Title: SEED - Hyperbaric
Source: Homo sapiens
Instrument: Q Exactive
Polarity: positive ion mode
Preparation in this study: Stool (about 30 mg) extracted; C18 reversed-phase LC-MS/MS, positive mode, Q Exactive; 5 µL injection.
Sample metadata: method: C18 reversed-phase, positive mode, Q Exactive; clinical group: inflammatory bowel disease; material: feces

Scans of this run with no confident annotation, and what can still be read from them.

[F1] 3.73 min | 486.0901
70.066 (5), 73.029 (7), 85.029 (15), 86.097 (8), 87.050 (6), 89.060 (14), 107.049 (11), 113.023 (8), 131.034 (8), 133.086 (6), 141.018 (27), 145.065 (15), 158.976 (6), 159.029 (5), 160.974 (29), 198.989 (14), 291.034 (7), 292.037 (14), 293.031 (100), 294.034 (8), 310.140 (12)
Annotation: Ion formula probably C19H21ClN3O10+. Confidence 0.53.
Peaks:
m/z 70.066 C4H8N+
m/z 73.029 C3H5O2+
m/z 85.029 C4H5O2+
m/z 86.097 C5H12N+
m/z 89.060 C4H9O2+
m/z 107.049 C7H7O+
m/z 113.023 C5H5O3+
m/z 131.034 C5H7O4+
m/z 133.086 C6H13O3+
m/z 141.018 C6H5O4+
m/z 145.065 C10H9O+
m/z 158.976 CH3O9+
m/z 159.029 C6H7O5+
m/z 291.034 C10H11O10+ (C9H10ClN3 lost)
m/z 292.037 C14H11ClNO4+ (C5H10N2O6 lost)

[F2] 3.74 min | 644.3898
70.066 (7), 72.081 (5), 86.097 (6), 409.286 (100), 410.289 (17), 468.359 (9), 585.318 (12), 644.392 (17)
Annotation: Precursor loses C3H9N to 585.318. Fragments with one fitting formula: 86.097 C5H12N+, 72.081 C4H10N+, 70.066 C4H8N+. Ranked ion formulas (unconfirmed): C35H54N3O8+ (score 0.14, explains 100%). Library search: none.

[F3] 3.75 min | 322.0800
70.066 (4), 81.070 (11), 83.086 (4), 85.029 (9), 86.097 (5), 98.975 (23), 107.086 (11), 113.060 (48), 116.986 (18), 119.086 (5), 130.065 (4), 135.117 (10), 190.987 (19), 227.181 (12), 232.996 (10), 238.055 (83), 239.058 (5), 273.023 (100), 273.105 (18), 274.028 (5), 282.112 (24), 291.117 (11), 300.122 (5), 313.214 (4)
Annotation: Fragments with one fitting formula: 119.086 C9H11+, 113.060 C6H9O2+, 107.086 C8H11+, 85.029 C4H5O2+, 81.070 C6H9+. No formula scored well. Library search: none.

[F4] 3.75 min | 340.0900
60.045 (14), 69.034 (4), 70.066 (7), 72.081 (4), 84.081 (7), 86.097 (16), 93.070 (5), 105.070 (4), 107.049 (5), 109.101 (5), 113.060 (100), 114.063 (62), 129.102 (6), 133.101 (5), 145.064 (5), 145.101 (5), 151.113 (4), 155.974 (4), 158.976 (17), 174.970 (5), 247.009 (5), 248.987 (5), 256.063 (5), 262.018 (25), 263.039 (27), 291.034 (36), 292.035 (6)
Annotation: Fragments with one fitting formula: 133.101 C10H13+, 113.060 C6H9O2+, 107.049 C7H7O+, 86.097 C5H12N+, 84.081 C5H10N+, 70.066 C4H8N+, 60.045 C2H6NO+. No formula scored well. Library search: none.

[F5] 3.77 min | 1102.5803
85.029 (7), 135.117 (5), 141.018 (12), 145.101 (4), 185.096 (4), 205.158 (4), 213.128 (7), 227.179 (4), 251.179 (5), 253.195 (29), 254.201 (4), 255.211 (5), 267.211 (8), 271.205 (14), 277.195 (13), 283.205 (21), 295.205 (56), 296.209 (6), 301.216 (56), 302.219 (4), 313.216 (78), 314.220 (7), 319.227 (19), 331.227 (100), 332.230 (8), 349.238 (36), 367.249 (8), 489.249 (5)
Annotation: Ion formula probably C54H88NO22+. Confidence 0.70.
Peaks:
m/z 85.029 C4H5O2+
m/z 135.117 C10H15+
m/z 141.018 C6H5O4+
m/z 145.101 C11H13+
m/z 185.096 C13H13O+
m/z 205.158 C14H21O+
m/z 213.128 C15H17O+
m/z 227.179 C17H23+
m/z 251.179 C19H23+
m/z 253.195 C19H25+
m/z 255.211 C19H27+
m/z 267.211 C20H27+
m/z 271.205 C19H27O+
m/z 277.195 C21H25+
m/z 283.205 C20H27O+
m/z 295.205 C21H27O+
m/z 301.216 C20H29O2+
m/z 313.216 C21H29O2+
m/z 319.227 C20H31O3+
m/z 331.227 C21H31O3+
m/z 349.238 C21H33O4+
m/z 367.249 C21H35O5+
m/z 489.249 C27H37O8+

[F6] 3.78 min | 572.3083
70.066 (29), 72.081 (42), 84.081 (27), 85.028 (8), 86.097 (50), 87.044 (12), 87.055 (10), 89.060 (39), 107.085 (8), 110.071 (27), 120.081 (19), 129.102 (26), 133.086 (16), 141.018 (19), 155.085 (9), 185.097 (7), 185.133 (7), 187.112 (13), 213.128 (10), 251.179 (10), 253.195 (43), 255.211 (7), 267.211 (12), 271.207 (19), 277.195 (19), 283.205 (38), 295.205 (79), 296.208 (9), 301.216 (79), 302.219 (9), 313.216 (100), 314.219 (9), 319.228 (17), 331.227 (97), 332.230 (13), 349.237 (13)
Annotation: Fragments with one fitting formula: 155.085 C12H11+, 133.086 C6H13O3+, 129.102 C6H13N2O+, 120.081 C8H10N+, 110.071 C5H8N3+, 107.085 C8H11+, 89.060 C4H9O2+, 87.055 C3H7N2O+, 87.044 C4H7O2+, 86.097 C5H12N+, 85.028 C4H5O2+, 84.081 C5H10N+, 72.081 C4H10N+, 70.066 C4H8N+. Ranked ion formulas (unconfirmed): C28H46NO11+ (score 0.22, explains 91%). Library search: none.

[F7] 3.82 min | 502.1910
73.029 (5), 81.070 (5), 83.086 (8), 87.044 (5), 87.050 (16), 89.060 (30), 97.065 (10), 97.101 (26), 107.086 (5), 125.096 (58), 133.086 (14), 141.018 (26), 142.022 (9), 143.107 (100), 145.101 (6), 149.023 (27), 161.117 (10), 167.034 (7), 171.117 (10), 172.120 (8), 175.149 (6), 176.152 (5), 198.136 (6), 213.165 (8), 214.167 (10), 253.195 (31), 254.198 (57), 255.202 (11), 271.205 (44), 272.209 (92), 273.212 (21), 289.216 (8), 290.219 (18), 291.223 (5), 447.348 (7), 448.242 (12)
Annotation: Fragments with one fitting formula: 171.117 C13H15+, 161.117 C8H17O3+, 145.101 C11H13+, 143.107 C8H15O2+, 133.086 C6H13O3+, 125.096 C8H13O+, 107.086 C8H11+, 97.101 C7H13+, 97.065 C6H9O+, 89.060 C4H9O2+, 87.044 C4H7O2+, 83.086 C6H11+, 81.070 C6H9+, 73.029 C3H5O2+. No formula scored well. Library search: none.

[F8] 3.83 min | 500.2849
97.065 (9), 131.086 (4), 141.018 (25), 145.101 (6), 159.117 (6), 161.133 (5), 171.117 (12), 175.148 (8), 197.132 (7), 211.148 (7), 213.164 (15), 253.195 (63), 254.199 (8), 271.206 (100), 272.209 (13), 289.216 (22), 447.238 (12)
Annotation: [M+NH4]+ of C25H38O9; a weak lead is 11-beta-hydroxyandrosterone-3-glucuronide, CC12CC(O)C3C(CCC4CC(OC5OC(C(=O)O)C(O)C(O)C5O)CCC43C)C1CCC2=O or something close to it. Class: Steroids and steroid derivatives. Confidence 0.51.
Peaks:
m/z 97.065 C6H9O+
m/z 131.086 C10H11+
m/z 141.018 C6H5O4+
m/z 145.101 C11H13+
m/z 159.117 C12H15+
m/z 161.133 C12H17+
m/z 171.117 C13H15+
m/z 175.148 C13H19+
m/z 197.132 C15H17+
m/z 211.148 C16H19+
m/z 213.164 C16H21+
m/z 253.195 C19H25+
m/z 271.206 C19H27O+
m/z 289.216 C19H29O2+
m/z 447.238 C25H35O7+ (2 H2O + NH3 lost)
Possible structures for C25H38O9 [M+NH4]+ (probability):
11-beta-hydroxyandrosterone-3-glucuronide, CC12CC(O)C3C(CCC4CC(OC5OC(C(=O)O)C(O)C(O)C5O)CCC43C)C1CCC2=O, p=41%
CC12CCC3C(CCC4CC(OC5OC(C(=O)O)C(O)C(O)C5O)CC(O)C43C)C1CCC2=O, p=7%
none of these, p=52%

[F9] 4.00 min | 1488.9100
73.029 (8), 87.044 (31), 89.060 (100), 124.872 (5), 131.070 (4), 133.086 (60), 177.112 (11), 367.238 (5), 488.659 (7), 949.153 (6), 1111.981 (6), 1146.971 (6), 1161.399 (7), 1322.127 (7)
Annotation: Fragments with one fitting formula: 133.086 C6H13O3+, 89.060 C4H9O2+, 87.044 C4H7O2+, 73.029 C3H5O2+. No formula scored well. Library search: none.

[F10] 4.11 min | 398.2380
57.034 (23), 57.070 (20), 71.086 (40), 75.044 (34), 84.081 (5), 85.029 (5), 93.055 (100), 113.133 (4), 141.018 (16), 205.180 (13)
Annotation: Ion formula probably C17H36NO9+. This spectrum alone may not be enough to confirm it. Confidence 0.74.
Peaks:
m/z 57.034 C3H5O+
m/z 57.070 C4H9+
m/z 71.086 C5H11+
m/z 75.044 C3H7O2+
m/z 85.029 C4H5O2+
m/z 93.055 C3H9O3+
m/z 113.133 C8H17+
m/z 141.018 C6H5O4+
m/z 205.180 C11H25O3+ (C6H11NO6 lost)
Possible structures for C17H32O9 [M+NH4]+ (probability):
C=CCOCCOCCOCCOCCOCCOCCOCC(=O)O, p=33%
none of these, p=67%

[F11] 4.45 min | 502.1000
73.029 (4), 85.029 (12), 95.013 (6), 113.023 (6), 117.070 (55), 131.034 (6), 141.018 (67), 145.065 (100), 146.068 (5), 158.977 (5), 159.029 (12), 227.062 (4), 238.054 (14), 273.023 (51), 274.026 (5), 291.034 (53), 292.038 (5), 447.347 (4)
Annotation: Likely formula C22H22Cl2O8 ([M+NH4]+, ion C22H26Cl2NO8+). Confidence 0.88.
Peaks:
m/z 73.029 C3H5O2+
m/z 85.029 C4H5O2+
m/z 95.013 C5H3O2+
m/z 113.023 C5H5O3+
m/z 117.070 C9H9+
m/z 131.034 C5H7O4+
m/z 141.018 C6H5O4+
m/z 145.065 C10H9O+
m/z 158.977 C7H5Cl2+
m/z 159.029 C6H7O5+
m/z 227.062 C15H12Cl+
m/z 238.054 C16H11Cl+•
m/z 273.023 C16H11Cl2+
m/z 291.034 C16H13Cl2O+

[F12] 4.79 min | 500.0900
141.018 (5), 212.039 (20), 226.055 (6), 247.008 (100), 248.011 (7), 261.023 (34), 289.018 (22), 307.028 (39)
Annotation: Likely formula C22H20Cl2O8 ([M+NH4]+, ion C22H24Cl2NO8+). Confidence 0.81.
Peaks:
m/z 141.018 C6H5O4+
m/z 212.039 C14H9Cl+•
m/z 247.008 C14H9Cl2+
m/z 261.023 C15H11Cl2+
m/z 289.018 C16H11Cl2O+
m/z 307.028 C16H13Cl2O2+ (C6H11NO6 lost)

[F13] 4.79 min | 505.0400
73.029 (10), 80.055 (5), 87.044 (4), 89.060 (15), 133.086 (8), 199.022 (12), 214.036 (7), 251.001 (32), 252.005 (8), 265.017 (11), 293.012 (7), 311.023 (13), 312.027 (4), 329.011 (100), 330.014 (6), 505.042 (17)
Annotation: Ion formula probably C22H20Cl2NaO8+. This ion alone may not settle the call. Confidence 0.77.
Peaks:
m/z 73.029 C3H5O2+
m/z 87.044 C4H7O2+
m/z 89.060 C4H9O2+
m/z 133.086 C6H13O3+
m/z 199.022 C6H8NaO6+
m/z 251.001 C13H9Cl2O+
m/z 265.017 C14H11Cl2O+
m/z 329.011 C16H12Cl2NaO2+ (C6H8O6 lost)
m/z 505.042 precursor

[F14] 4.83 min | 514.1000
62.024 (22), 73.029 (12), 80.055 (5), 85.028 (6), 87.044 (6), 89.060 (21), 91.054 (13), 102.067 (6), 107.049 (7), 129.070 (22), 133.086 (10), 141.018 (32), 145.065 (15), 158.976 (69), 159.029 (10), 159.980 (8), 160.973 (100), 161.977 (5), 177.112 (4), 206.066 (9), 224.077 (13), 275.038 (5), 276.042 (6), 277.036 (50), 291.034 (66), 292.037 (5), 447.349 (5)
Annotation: Fragments with one fitting formula: 133.086 C6H13O3+, 129.070 C10H9+, 107.049 C7H7O+, 91.054 C7H7+, 89.060 C4H9O2+, 87.044 C4H7O2+, 85.028 C4H5O2+, 73.029 C3H5O2+. No formula scored well. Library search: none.

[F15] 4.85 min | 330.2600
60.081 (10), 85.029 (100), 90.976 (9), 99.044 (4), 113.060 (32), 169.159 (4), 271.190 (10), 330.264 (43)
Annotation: Fragments with one fitting formula: 113.060 C6H9O2+, 85.029 C4H5O2+, 60.081 C3H10N+. No formula scored well. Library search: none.
